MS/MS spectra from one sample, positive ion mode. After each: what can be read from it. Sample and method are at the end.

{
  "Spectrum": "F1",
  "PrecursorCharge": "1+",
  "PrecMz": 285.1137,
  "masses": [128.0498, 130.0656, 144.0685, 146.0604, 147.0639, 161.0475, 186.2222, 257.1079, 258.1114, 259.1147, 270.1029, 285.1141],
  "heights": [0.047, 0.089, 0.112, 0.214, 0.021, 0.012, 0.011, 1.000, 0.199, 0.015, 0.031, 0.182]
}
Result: Tentative composition C18H13N4+. Observed at 590 s.

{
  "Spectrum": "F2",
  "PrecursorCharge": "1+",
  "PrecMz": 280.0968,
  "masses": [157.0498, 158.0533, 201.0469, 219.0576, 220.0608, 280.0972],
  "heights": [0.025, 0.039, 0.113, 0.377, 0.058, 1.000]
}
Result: Tentative composition C18H16OP+. What was isolated is the M+1 isotope of that ion. Observed at 594 s.

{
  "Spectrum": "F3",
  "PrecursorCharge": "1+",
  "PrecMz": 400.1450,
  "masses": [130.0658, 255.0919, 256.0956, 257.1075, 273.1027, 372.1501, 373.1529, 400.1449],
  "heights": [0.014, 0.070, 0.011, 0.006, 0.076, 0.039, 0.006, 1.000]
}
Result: Losses from the precursor: CO to 372.1501. Fragments with one fitting formula: 130.0658 C9H8N+. Formula candidates: C27H18N3O+ (84% of fragment height). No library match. Observed at 597 s.

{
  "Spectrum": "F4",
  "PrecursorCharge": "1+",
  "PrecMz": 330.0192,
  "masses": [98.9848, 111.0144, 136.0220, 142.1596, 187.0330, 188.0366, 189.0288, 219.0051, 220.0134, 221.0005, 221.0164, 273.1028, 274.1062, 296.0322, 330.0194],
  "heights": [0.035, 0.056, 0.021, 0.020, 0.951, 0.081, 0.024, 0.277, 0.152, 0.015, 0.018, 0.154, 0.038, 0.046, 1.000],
  "assignment": ["", "", "", "", "C10H7N2S+", "", "", "C10H7N2S2+", "C10H8N2S2+•", "", "", "", "", "C15H10N3S2+ (loss of H2S)", "precursor"]
}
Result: Tentative composition C15H12N3S3+. Confidence 0.66. Observed at 598 s.

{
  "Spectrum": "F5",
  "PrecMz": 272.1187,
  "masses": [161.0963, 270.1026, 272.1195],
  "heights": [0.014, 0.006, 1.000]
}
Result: Composition C18H14N3+; not identified further. This scan alone may not settle the call. Observed at 599 s.

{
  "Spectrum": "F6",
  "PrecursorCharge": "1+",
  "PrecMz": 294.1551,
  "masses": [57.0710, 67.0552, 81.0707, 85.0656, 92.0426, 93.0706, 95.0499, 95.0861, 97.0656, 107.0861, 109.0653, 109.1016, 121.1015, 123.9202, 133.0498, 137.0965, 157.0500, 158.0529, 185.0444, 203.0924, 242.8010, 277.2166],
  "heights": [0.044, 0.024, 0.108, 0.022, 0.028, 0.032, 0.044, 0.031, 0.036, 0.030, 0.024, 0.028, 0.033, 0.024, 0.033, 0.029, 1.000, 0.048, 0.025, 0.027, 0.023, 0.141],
  "assignment": ["C4H9+", "", "C6H9+", "", "", "", "C6H7O+", "", "", "", "", "", "", "", "", "", "C7H9O4+", "", "", "", "", ""]
}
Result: [M+NH4]+ of C12H20O7, probably Triethyl citrate, CCOC(=O)CC(O)(CC(=O)OCC)C(=O)OCC. Confidence 0.90. Observed at 600 s.
Ranked candidates for C12H20O7 [M+NH4]+: Triethyl citrate, CCOC(=O)CC(O)(CC(=O)OCC)C(=O)OCC (90%) | other (10%)

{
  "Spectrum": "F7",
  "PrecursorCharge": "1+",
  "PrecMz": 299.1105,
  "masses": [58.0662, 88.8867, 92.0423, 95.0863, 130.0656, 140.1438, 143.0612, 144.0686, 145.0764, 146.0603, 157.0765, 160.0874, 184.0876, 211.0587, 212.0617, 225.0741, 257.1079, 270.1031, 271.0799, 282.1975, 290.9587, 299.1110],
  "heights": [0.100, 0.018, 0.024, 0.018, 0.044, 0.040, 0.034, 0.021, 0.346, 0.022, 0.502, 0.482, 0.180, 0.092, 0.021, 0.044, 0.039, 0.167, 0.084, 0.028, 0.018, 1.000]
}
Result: Composition C12H20NaO7+; not identified further. This scan alone may not settle the call. Observed at 603 s.

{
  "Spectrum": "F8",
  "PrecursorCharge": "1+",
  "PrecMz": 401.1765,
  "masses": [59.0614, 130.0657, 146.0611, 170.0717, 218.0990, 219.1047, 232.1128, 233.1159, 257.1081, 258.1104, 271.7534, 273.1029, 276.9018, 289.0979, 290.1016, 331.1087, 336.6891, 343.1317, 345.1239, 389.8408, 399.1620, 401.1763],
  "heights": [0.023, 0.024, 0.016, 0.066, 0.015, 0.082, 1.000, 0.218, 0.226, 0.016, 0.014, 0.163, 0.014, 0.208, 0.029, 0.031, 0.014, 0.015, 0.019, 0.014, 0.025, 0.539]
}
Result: Fragments with one fitting formula: 170.0717 C10H8N3+. Formula candidates: C19H25N6O2S+ (62% of fragment height). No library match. Observed at 603 s.

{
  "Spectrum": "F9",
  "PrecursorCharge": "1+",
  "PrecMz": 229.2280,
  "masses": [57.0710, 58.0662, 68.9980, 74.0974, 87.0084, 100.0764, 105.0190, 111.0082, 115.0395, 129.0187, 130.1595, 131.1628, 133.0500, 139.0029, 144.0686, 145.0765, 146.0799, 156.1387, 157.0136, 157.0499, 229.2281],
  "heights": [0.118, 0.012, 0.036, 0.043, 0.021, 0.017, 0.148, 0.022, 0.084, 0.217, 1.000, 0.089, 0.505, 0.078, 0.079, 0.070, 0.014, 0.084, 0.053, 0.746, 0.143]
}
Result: Ion C13H29N2O+, likely [M+H]+ of C13H28N2O; structure open. Some main peaks are unassigned, so the spectrum may be mixed. Observed at 610 s.

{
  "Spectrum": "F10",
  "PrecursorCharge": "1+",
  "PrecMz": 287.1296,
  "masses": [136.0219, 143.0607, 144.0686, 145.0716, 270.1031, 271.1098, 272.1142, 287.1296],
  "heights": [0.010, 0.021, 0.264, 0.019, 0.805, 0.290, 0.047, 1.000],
  "assignment": ["", "", "C9H8N2+•", "", "C18H12N3+ (loss of NH3)", "", "", "precursor"]
}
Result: Tentative composition C18H15N4+. Confidence 0.67. Observed at 611 s.
Ranked candidates for C18H14N4 [M+H]+: Nc1ccc(-c2ccc(N)c3cccnc23)c2ncccc12 (in silico) (11%) | other (89%)

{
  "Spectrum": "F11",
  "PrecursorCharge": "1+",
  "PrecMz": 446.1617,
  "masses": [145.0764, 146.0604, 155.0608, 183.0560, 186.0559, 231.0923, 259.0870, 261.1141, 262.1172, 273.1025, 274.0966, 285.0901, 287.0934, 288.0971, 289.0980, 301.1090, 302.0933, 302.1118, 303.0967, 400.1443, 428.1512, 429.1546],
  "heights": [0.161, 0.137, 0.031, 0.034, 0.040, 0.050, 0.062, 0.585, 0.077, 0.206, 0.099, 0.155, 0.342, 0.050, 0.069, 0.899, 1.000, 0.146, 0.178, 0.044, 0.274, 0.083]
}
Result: Losses from the precursor: H2O to 428.1512. Fragments with one fitting formula: 145.0764 C9H9N2+. Formula candidates: C19H24N7O4S+ (89% of fragment height). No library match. Observed at 615 s.

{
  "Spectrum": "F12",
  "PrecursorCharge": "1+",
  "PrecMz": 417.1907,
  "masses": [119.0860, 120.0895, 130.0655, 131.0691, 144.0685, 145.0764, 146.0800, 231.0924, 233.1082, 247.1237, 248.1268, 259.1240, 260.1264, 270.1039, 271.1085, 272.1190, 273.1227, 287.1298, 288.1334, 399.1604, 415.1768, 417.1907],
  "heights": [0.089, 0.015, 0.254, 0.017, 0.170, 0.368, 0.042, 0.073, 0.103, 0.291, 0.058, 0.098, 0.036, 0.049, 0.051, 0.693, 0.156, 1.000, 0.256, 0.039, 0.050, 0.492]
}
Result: Fragments with one fitting formula: 145.0764 C9H9N2+, 130.0655 C9H8N+, 119.0860 C9H11+. Formula: undetermined. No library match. Observed at 619 s.

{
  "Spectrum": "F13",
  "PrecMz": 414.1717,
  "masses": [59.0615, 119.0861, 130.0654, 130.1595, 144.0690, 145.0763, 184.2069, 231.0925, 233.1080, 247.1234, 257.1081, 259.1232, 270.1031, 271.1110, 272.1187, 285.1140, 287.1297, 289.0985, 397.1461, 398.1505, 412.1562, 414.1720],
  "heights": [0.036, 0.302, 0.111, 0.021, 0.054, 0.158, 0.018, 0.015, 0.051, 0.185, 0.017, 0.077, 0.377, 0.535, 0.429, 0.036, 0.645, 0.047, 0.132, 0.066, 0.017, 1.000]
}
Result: Losses from the precursor: NH3 to 397.1461. Fragments with one fitting formula: 145.0763 C9H9N2+, 130.0654 C9H8N+, 119.0861 C9H11+. Formula candidates: C24H26ClN3Na+ (91% of fragment height). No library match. Observed at 626 s.

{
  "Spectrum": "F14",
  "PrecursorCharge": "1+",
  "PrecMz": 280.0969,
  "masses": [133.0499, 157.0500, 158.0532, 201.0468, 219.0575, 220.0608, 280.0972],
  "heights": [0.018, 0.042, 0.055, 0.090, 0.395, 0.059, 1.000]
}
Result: Tentative composition C18H16OP+. What was isolated is the M+1 isotope of that ion. Observed at 627 s.

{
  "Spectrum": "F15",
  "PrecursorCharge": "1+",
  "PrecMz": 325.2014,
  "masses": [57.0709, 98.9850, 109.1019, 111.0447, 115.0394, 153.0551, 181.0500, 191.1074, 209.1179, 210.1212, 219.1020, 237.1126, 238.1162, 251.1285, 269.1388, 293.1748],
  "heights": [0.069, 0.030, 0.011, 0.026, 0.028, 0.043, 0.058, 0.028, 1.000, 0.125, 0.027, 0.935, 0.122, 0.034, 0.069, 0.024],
  "assignment": ["C4H9+", "", "", "", "", "C8H9O3+", "C9H9O4+", "", "C12H17O3+", "", "", "C13H17O4+ (loss of C5H12O)", "", "", "C14H21O5+ (loss of C4H8)", ""]
}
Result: Ion C18H29O5+, likely [M+H]+ of C18H28O5; structure open. Confidence 0.82. Observed at 627 s.

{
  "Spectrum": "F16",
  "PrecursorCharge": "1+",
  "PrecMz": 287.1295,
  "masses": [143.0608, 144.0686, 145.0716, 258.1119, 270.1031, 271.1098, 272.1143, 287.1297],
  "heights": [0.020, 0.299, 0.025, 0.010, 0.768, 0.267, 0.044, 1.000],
  "assignment": ["", "C9H8N2+•", "", "", "C18H12N3+ (loss of NH3)", "", "", "precursor"]
}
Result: Tentative composition C18H15N4+. Confidence 0.67. Observed at 633 s.
Ranked candidates for C18H14N4 [M+H]+: Nc1ccc(-c2ccc(N)c3cccnc23)c2ncccc12 (in silico) (11%) | other (89%)

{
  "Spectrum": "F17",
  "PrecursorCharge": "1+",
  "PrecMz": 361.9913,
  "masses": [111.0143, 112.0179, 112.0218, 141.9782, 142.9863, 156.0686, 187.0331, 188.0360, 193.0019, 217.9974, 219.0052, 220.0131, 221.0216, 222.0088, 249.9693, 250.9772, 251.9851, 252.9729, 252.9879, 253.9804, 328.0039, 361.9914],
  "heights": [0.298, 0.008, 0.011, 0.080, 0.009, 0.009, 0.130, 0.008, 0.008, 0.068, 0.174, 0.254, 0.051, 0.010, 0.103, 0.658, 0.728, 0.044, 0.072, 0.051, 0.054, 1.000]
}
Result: Formula candidates: C14H8N3O5S2+ (82% of fragment height). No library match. Observed at 633 s.

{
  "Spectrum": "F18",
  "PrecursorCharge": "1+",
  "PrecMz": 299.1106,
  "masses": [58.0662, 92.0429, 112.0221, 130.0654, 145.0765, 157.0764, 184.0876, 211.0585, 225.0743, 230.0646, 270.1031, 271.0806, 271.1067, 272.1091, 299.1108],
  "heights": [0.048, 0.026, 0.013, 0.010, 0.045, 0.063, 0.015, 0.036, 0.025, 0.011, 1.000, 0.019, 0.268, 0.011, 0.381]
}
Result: Composition C12H20NaO7+; not identified further. Some main peaks are unassigned, so the spectrum may be mixed. Observed at 634 s.

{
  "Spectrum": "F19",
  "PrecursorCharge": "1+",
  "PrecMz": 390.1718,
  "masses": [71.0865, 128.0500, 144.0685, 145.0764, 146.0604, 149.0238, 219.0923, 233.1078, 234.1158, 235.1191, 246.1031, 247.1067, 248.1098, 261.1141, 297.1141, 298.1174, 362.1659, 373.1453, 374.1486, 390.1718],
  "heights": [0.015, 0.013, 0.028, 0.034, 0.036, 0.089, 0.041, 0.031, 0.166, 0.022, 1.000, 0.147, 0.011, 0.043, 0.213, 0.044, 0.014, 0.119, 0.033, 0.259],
  "assignment": ["", "", "", "", "", "", "C15H11N2+", "", "C16H14N2+•", "", "C16H12N3+", "", "", "C16H13N4+", "C19H13N4+ (loss of C6H7N)", "", "", "C25H17N4+ (loss of NH3)", "", "precursor"]
}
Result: Tentative composition C25H20N5+. Confidence 0.66. Observed at 635 s.

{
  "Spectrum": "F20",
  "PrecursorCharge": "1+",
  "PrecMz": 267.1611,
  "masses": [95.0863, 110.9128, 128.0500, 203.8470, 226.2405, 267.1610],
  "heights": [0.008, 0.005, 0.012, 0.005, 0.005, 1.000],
  "assignment": ["C7H11+", "", "C9H6N+", "", "", "precursor"]
}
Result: Tentative composition C16H19N4+. Confidence 0.52. Observed at 635 s.

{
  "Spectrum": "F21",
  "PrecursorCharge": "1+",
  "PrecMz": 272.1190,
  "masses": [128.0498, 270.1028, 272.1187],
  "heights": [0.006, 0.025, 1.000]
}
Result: Ion C18H14N3+, likely [M+H]+ of C18H13N3; structure open. Observed at 641 s.

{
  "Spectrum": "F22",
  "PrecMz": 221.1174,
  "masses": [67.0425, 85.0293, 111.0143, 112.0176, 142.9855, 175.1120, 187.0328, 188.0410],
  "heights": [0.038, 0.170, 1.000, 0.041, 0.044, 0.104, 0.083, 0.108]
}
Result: Ion C13H17O3+, likely [M+H]+ of C13H16O3; structure open. Observed at 641 s.

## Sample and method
Species: Homo sapiens
Instrument: Q Exactive
Study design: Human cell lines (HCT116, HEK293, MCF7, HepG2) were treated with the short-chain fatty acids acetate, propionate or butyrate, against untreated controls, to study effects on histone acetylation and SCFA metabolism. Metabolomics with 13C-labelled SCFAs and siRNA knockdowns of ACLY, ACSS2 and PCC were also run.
This injection: material: cultured cells
Study: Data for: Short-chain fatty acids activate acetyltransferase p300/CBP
